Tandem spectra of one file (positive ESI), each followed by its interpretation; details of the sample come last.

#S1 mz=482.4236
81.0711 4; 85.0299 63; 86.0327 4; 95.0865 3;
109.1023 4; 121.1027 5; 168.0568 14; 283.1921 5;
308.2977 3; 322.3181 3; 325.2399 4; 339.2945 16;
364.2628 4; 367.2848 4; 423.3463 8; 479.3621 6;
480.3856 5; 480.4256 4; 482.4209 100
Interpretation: Ion formula C29H56NO4+; adduct and structure open. This scan alone may not settle the call. Retention time: 487 s.

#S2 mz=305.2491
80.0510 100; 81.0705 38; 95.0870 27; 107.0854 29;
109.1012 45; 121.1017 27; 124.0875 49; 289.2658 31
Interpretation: Tentative composition C20H33O2+. Retention time: 492 s.

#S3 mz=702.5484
184.0743 67 "C5H15NO4P+"; 185.0775 4; 339.2912 21 "C21H39O3+"; 340.2967 5;
364.2629 4; 564.5377 100 "C36H70NO3+"; 565.5407 27; 566.5515 13 "C36H72NO3+"
Interpretation: Tentative composition C39H77NO7P+. Retention time: 486 s.

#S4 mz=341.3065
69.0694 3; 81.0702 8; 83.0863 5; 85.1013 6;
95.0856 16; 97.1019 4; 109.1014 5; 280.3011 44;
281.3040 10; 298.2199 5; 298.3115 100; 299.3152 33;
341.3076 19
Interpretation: Tentative composition C21H41O3+. This scan alone may not settle the call. Some main peaks are unassigned, so the spectrum may be mixed. Retention time: 515 s.

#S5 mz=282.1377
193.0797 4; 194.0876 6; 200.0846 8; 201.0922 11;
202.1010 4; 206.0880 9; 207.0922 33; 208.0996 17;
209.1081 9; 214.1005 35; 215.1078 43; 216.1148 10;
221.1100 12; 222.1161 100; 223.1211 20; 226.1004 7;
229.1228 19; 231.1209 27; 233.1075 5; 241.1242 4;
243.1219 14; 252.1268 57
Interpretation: Precursor loses CH2O to 252.1268, C2H4O2 to 222.1161. Retention time: 471 s.

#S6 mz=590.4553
86.0969 6 "C5H12N+"; 104.1075 100 "C5H14NO+"; 105.1107 5; 125.0008 11 "C2H6O4P+";
142.9389 15; 184.0740 60 "C5H15NO4P+"; 590.4556 95 "C32H65NO6P+ (precursor)"
Interpretation: A weak lead: LPC O-24:2, C32H64NO6P, [M+H]+. Retention time: 531 s.

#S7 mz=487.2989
263.0482 35 "C13H12O4P+"; 264.0492 5; 319.1100 66 "C17H20O4P+"; 320.1133 11;
375.1727 100 "C21H28O4P+"; 376.1769 24; 431.2342 13 "C25H36O4P+ loss of C4H8"; 432.2342 3;
484.4189 4
Interpretation: Tentatively CC(C)(C)c1cc2c(c(C(C)(C)C)c1)OP(=O)(O)Oc1c(cc(C(C)(C)C)cc1C(C)(C)C)C2 (C29H43O4P, [M+H]+). Class: Organic phosphoric acids and derivatives. Retention time: 460 s.
Candidates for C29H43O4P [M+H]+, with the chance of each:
  CC(C)(C)c1cc2c(c(C(C)(C)C)c1)OP(=O)(O)Oc1c(cc(C(C)(C)C)cc1C(C)(C)C)C2: 0.53
  CC(C)(C)c1ccc2c(C(C)(C)C)c1Cc1c(C(C)(C)C)ccc(c1C(C)(C)C)OP(=O)(O)O2: 0.04
  COP1(=O)Oc2c(cc(C(C)(C)C)cc2C(C)(C)C)-c2cc(C(C)(C)C)cc(C(C)(C)C)c2O1: 0.04
  CC(C)(C)c1cc2c(c(C(C)(C)C)c1)Cc1c(cc(C(C)(C)C)cc1C(C)(C)C)OP(=O)(O)O2: 0.04
  something else: 0.35

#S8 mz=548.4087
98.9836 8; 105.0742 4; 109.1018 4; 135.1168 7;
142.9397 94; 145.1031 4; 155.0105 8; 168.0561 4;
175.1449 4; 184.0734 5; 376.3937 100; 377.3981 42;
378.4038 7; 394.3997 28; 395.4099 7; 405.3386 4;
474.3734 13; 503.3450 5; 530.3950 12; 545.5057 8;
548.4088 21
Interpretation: Likely the lipid LPE O-24:2 (C29H58NO6P, [M+H]+). Retention time: 527 s.

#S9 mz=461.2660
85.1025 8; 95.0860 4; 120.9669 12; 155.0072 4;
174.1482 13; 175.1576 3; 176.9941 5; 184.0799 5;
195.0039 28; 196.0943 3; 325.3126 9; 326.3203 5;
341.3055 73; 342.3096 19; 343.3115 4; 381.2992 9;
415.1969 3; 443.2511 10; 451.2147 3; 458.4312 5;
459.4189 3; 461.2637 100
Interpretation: Ion formula C21H43NaO7P+; adduct and structure open. Retention time: 468 s.

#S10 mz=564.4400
86.0971 12 "C5H12N+"; 104.1076 100 "C5H14NO+"; 105.1116 8; 124.9995 10 "C2H6O4P+";
184.0738 63 "C5H15NO4P+"; 185.0756 5; 392.3905 3; 564.4392 75 "C30H63NO6P+ (precursor)"
Interpretation: A weak lead: LPC O-22:1, C30H62NO6P, [M+H]+. Retention time: 516 s.

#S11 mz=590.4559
86.0973 8 "C5H12N+"; 104.1075 100 "C5H14NO+"; 105.1112 7; 125.0002 15 "C2H6O4P+";
142.9392 16; 166.0627 3; 184.0739 56 "C5H15NO4P+"; 185.0778 4;
590.4550 93 "C32H65NO6P+ (precursor)"
Interpretation: A weak lead: LPC O-24:2, C32H64NO6P, [M+H]+. Retention time: 532 s.

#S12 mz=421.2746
81.0700 3; 83.0841 4; 85.1031 10; 89.0600 15;
95.0863 7 "C7H11+"; 97.1018 5 "C7H13+"; 98.9842 29 "H4O4P+"; 109.1007 7 "C8H13+";
133.0865 13; 155.0104 100 "C3H8O5P+"; 169.1968 5; 184.0745 4;
195.1221 22; 196.1300 3; 207.0619 4; 321.1483 3;
418.3292 3; 418.3814 4; 419.4409 17
Interpretation: Tentative composition C21H42O6P+. This scan alone may not settle the call. Retention time: 506 s.

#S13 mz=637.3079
115.0856 5; 141.0722 4; 147.1179 10 "C11H15+"; 178.0319 7;
184.0725 6; 239.0466 9 "C11H12O4P+"; 337.0270 32 "C18H10O5P+"; 338.0265 5;
393.0874 37 "C15H23O8P2+"; 394.0893 6; 469.1192 12 "C21H27O8P2+"; 470.1205 4;
494.4634 19; 495.4594 9; 496.4711 16; 497.4713 5;
525.1818 50 "C25H35O8P2+"; 526.1799 10; 581.2460 100 "C29H43O8P2+ loss of C4H8"; 582.2469 26;
583.2557 7; 637.3115 27 "C33H51O8P2+ (precursor)"
Interpretation: Tentative composition C33H51O8P2+. Retention time: 496 s.
Candidates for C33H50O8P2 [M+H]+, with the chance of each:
  CC(C)(C)c1ccc(OP2(=O)OCC3(CO2)COP(=O)(Oc2ccc(C(C)(C)C)cc2C(C)(C)C)OC3)c(C(C)(C)C)c1: 0.47
  something else: 0.53

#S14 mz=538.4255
86.0972 12 "C5H12N+"; 104.1078 100 "C5H14NO+"; 105.1117 6; 125.0004 18 "C2H6O4P+";
166.0639 3; 184.0745 66 "C5H15NO4P+"; 185.0779 5; 538.4255 74 "C28H61NO6P+ (precursor)"
Interpretation: A weak lead: LPC O-20:0, C28H60NO6P, [M+H]+. Retention time: 505 s.

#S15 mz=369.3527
81.0706 17 "C6H9+"; 91.0546 13 "C7H7+"; 93.0701 12 "C7H9+"; 95.0865 37 "C7H11+";
105.0707 25 "C8H9+"; 107.0863 26 "C8H11+"; 109.1018 53 "C8H13+"; 119.0843 23;
121.1021 20 "C9H13+"; 123.1157 12; 133.1009 33 "C10H13+"; 135.1163 32 "C10H15+";
147.1172 100 "C11H15+"; 149.1321 31 "C11H17+"; 159.1176 13 "C12H15+"; 161.1320 59 "C12H17+";
175.1496 30 "C13H19+"; 201.1627 13; 215.1806 15 "C16H23+"; 296.2978 26;
326.2545 21; 369.3514 42 "C27H45+ (precursor)"
Interpretation: [M+H-2H2O]+ of C27H48O2; a weak lead is 5-beta-cholestan-3-beta,6-beta-diol, CC(C)CCCC(C)C1CCC2C3CC(O)C4CC(O)CCC4(C)C3CCC12C or something close to it. Class: Steroids and steroid derivatives. Retention time: 514 s.
Candidates, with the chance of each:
  Cholesterol, CC(C)CCCC(C)C1CCC2C3CC=C4CC(O)CCC4(C)C3CCC12C as [M+H-H2O]+: 0.30
  5-beta-cholestan-3-beta,6-beta-diol, CC(C)CCCC(C)C1CCC2C3CC(O)C4CC(O)CCC4(C)C3CCC12C as [M+H-2H2O]+: 0.05
  something else: 0.65

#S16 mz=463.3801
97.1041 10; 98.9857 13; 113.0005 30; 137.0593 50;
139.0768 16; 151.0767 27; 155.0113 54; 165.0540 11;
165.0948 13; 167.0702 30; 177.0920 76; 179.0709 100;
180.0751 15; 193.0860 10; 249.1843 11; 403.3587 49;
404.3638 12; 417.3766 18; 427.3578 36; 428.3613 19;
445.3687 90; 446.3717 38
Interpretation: Precursor loses H2O to 445.3687, 2 H2O to 427.3578, C2H4O2 to 403.3587. Retention time: 519 s.

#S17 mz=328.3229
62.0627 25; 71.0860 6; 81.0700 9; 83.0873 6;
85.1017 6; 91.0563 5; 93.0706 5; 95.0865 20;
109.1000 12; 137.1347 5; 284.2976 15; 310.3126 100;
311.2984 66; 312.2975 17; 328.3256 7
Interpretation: Ion formula C20H42NO2+; adduct and structure open. This scan alone may not settle the call. Retention time: 494 s.

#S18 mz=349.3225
82.0646 2 "C5H8N+"; 95.0853 2 "C7H11+"; 96.0801 3 "C6H10N+"; 111.0550 3 "C5H7N2O+";
121.0754 5 "C7H9N2+"; 122.0847 15 "C7H10N2+•"; 123.0889 1; 125.0716 1;
135.0911 6 "C8H11N2+"; 135.1163 2 "C10H15+"; 139.0848 3; 149.1085 2 "C9H13N2+";
163.1262 3; 177.1375 2; 184.0706 1; 264.2692 2 "C18H34N+ loss of C4H7NO";
280.2999 2 "C19H38N+ loss of C3H3NO"; 292.3020 36 "C20H38N+ loss of C2H3NO"; 293.3004 3; 310.3163 2;
331.3110 2 "C22H39N2+ loss of H2O"; 349.3220 100 "C22H41N2O+ (precursor)"
Interpretation: Tentative composition C22H41N2O+. Retention time: 467 s.
Candidates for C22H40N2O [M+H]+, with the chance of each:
  2-(5-heptadec-1-enyl-1H-imidazol-2-yl)ethanol, CCCCCCCCCCCCCCCC=Cc1cnc(CCO)[nH]1: 0.04
  1-(2-heptadec-2-enyl-1H-imidazol-5-yl)ethanol, CCCCCCCCCCCCCCC=CCc1ncc(C(C)O)[nH]1: 0.03
  CCCCCCCCCCCCCCC1([O-])C=CC2=[N+](C)CCCN21: 0.03
  something else: 0.90

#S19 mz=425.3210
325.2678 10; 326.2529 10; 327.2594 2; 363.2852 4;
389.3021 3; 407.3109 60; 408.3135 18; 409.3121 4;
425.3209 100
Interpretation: Tentative formulas, best first: C24H45N2O2S+ 0.09. Precursor loses H2O to 407.3109. Retention time: 460 s.

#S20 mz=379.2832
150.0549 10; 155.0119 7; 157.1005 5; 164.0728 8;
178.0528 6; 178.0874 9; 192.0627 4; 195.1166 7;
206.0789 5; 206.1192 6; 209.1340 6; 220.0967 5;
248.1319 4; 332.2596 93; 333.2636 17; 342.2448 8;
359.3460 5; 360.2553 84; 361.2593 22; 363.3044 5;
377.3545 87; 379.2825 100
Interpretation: Ion formula C21H40NaO4+; adduct and structure open. Another ion of the same compound would help confirm this. Some main peaks are unassigned, so the spectrum may be mixed. Retention time: 483 s.

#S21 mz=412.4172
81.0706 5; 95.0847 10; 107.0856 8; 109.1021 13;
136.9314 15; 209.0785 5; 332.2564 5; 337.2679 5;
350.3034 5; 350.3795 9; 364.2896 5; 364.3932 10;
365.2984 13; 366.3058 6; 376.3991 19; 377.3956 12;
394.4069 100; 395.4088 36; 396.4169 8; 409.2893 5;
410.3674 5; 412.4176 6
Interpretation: Precursor loses H2O to 394.4069. Low-mass fragments fit 109.1021 C8H13+, 107.0856 C8H11+, 81.0706 C6H9+. Retention time: 493 s.

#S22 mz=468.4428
102.0922 10 "C5H12NO+"; 123.1168 3; 311.2961 56 "C20H39O2+"; 312.2995 12;
328.3229 16 "C20H42NO2+"; 329.3250 4; 368.3539 100 "C23H46NO2+"; 369.3572 26;
370.3610 3; 468.4424 63 "C29H58NO3+ (precursor)"
Interpretation: [M+H]+ of C29H57NO3; a weak lead is CCCCCCCCCCCCCCCCCC(=O)OCCN1C(C)(C)CC(O)CC1(C)C or something close to it. Class: Fatty Acyls. Retention time: 468 s.
Candidates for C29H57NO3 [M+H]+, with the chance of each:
  CCCCCCCCCCCCCCCCCC(=O)OCCN1C(C)(C)CC(O)CC1(C)C: 0.63
  something else: 0.37

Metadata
Sample origin: Homo sapiens
Acquired on: maXis
Treatment: before tooth brushing
Extract: methanol
Material: saliva
Time: time point 1
Data set: SEED - Saliva Metabolomics
Accession: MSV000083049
